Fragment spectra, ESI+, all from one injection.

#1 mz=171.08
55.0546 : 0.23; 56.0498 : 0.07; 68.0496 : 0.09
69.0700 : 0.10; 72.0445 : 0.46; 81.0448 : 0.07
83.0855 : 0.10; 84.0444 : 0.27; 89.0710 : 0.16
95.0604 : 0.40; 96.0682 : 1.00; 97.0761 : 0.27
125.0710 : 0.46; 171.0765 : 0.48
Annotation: By mass alone: 69.0700 C5H9+, 55.0546 C4H7+. No confident formula. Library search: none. Eluted at 15.9 min.

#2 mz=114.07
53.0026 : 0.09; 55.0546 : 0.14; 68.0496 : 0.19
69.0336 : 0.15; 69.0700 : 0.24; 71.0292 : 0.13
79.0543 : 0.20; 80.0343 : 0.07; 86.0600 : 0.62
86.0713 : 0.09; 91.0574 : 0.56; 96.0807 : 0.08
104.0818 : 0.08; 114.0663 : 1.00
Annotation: No confident formula. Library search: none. Eluted at 15.9 min.

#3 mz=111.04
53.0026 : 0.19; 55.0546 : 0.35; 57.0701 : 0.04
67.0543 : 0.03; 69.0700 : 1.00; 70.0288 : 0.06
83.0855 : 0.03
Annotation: No confident formula. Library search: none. Eluted at 15.9 min.

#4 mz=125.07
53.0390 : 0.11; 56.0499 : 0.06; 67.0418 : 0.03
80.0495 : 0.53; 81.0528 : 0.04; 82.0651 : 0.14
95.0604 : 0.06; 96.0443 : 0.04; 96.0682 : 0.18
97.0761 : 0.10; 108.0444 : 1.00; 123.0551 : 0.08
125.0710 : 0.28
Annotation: By mass alone: 123.0551 C6H7N2O+, 108.0444 C6H6NO+, 97.0761 C5H9N2+, 95.0604 C5H7N2+, 82.0651 C5H8N+, 80.0495 C5H6N+, 56.0499 C3H6N+, 53.0390 C4H5+. No confident formula. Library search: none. Eluted at 15.9 min.

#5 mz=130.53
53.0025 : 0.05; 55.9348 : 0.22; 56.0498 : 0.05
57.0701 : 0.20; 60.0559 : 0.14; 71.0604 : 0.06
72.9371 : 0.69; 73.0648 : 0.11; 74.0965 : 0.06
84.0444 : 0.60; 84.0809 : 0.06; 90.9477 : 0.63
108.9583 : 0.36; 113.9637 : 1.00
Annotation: Reads as inorganic or metal-containing ion. Eluted at 15.9 min.

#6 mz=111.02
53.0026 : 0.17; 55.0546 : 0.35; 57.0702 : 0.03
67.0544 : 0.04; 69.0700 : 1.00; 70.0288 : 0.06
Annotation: No confident formula. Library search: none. Eluted at 16.0 min.

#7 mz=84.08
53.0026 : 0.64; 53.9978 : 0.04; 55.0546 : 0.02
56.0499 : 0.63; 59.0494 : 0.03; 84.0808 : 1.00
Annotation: By mass alone: 56.0499 C3H6N+. No confident formula. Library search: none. Eluted at 16.0 min.

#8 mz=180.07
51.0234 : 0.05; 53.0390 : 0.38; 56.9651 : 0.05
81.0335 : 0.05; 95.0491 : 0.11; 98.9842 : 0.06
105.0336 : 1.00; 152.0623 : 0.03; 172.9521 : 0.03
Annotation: No confident formula. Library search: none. Eluted at 16.1 min.

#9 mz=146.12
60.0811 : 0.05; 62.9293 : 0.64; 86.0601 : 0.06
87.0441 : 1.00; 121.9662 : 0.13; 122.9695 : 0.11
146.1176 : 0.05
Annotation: No confident formula. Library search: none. Eluted at 16.1 min.

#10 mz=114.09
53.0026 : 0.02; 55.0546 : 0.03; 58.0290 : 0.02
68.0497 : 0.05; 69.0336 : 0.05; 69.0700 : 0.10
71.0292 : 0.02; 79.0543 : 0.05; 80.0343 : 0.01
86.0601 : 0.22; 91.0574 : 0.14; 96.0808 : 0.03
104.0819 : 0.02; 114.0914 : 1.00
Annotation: By mass alone: 96.0808 C6H10N+, 86.0601 C4H8NO+, 69.0700 C5H9+, 69.0336 C4H5O+, 68.0497 C4H6N+, 58.0290 C2H4NO+, 55.0546 C4H7+. No confident formula. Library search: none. Eluted at 16.1 min.

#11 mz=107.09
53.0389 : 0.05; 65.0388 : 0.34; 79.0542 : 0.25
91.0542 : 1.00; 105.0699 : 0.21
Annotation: No confident formula. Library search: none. Eluted at 16.1 min.

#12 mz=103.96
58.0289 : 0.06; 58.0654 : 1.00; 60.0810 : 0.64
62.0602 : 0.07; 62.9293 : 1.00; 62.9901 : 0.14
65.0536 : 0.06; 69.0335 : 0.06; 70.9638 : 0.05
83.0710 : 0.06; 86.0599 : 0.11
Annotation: No confident formula. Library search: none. Eluted at 16.1 min.

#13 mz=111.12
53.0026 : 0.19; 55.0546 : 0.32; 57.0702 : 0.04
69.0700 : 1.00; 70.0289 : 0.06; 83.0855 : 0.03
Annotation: No confident formula. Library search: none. Eluted at 16.2 min.

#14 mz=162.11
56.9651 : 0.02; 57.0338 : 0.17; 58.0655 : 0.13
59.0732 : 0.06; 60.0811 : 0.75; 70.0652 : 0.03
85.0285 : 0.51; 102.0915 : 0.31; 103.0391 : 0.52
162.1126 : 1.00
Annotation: No confident formula. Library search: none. Eluted at 16.2 min.

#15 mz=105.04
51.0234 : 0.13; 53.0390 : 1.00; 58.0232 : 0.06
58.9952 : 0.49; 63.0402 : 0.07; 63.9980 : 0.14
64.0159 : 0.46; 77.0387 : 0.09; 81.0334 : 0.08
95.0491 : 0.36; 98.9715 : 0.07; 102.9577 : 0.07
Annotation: No confident formula. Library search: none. Eluted at 16.3 min.

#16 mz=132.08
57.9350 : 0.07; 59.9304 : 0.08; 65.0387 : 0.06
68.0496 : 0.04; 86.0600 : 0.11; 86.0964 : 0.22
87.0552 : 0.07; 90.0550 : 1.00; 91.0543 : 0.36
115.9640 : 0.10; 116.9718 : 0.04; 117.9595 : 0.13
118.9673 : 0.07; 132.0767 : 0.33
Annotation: By mass alone: 91.0543 C7H7+, 65.0387 C5H5+. No confident formula. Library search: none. Eluted at 16.3 min.

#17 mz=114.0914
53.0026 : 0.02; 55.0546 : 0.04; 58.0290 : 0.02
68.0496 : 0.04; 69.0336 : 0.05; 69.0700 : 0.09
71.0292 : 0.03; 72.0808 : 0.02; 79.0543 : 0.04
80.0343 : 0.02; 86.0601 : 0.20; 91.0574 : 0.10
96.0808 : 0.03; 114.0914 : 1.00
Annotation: By mass alone: 96.0808 C6H10N+, 86.0601 C4H8NO+, 72.0808 C4H10N+, 69.0700 C5H9+, 69.0336 C4H5O+, 68.0496 C4H6N+, 58.0290 C2H4NO+, 55.0546 C4H7+. No confident formula. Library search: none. Eluted at 16.3 min.

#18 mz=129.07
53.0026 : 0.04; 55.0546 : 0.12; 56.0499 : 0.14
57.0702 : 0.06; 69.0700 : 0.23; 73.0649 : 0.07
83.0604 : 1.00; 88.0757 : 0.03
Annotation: No confident formula. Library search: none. Eluted at 16.3 min.

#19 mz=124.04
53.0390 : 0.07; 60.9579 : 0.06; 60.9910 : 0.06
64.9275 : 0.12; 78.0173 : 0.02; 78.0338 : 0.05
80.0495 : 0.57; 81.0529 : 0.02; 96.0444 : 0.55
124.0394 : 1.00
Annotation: By mass alone: 96.0444 C5H6NO+, 80.0495 C5H6N+, 78.0338 C5H4N+, 53.0390 C4H5+. No confident formula. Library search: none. Eluted at 16.3 min.

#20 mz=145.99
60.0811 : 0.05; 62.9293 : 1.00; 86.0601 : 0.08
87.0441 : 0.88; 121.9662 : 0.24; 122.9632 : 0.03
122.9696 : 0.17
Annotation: Reads as inorganic or metal-containing ion. Eluted at 16.4 min.

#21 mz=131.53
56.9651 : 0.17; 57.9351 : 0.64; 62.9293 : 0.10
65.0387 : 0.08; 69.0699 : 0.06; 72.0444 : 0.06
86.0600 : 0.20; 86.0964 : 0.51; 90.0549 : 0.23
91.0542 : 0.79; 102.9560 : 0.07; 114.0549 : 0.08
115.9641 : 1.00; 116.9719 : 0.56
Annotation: No confident formula. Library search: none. Eluted at 16.4 min.

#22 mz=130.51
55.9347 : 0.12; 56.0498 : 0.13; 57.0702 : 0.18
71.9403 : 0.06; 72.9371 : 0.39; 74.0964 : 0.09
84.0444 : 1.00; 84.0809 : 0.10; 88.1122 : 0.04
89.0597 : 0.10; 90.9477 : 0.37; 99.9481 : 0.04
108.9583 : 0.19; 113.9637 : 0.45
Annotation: No confident formula. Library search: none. Eluted at 16.5 min.

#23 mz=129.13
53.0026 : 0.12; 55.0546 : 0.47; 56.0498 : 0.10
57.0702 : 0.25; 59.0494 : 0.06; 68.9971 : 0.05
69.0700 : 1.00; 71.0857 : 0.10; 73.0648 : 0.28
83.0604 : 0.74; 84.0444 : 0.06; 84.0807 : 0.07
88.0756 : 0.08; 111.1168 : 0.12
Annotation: No confident formula. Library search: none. Eluted at 16.5 min.

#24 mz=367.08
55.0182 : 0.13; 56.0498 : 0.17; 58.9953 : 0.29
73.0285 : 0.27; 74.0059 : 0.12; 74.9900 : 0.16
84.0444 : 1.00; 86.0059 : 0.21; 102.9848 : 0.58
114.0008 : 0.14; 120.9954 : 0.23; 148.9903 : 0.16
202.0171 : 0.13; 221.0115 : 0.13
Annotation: By mass alone: 84.0444 C4H6NO+, 73.0285 C3H5O2+, 56.0498 C3H6N+, 55.0182 C3H3O+. No confident formula. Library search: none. Eluted at 16.5 min.

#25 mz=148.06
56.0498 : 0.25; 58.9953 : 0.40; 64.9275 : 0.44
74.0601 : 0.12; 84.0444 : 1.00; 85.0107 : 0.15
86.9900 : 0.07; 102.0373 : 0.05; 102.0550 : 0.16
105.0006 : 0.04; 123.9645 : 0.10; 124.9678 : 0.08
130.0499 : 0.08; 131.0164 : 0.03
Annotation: By mass alone: 130.0499 C5H8NO3+, 102.0550 C4H8NO2+, 84.0444 C4H6NO+, 74.0601 C3H8NO+, 56.0498 C3H6N+. No confident formula. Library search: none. Eluted at 16.5 min.

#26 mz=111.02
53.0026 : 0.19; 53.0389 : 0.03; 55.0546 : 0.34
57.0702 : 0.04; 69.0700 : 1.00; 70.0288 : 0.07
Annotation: No confident formula. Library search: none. Eluted at 16.6 min.

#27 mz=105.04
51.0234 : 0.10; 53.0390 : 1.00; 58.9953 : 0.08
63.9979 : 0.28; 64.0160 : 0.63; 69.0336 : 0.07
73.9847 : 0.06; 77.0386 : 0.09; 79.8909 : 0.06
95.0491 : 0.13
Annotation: No confident formula. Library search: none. Eluted at 16.7 min.

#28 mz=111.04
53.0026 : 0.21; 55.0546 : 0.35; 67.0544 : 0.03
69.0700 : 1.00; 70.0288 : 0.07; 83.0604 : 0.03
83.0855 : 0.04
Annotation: No confident formula. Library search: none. Eluted at 16.7 min.

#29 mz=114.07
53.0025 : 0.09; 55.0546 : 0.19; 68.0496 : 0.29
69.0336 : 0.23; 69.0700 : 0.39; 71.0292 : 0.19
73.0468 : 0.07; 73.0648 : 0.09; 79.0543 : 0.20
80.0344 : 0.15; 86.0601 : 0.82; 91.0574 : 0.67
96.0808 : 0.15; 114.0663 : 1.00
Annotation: No confident formula. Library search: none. Eluted at 16.7 min.

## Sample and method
MS platform: Q Exactive
Material: metabolite standard mixture 3 (sugars, organic acids, phosphates, nucleotides)
Run type: standard
Method: MS/MS fragmentation, positive mode
Study: Glasgow Polyomics Metabolite Standards (mainly amino acid, sugar, nucleotide, and TCA cycle metabolism) measured with pHILIC and HILIC gradients
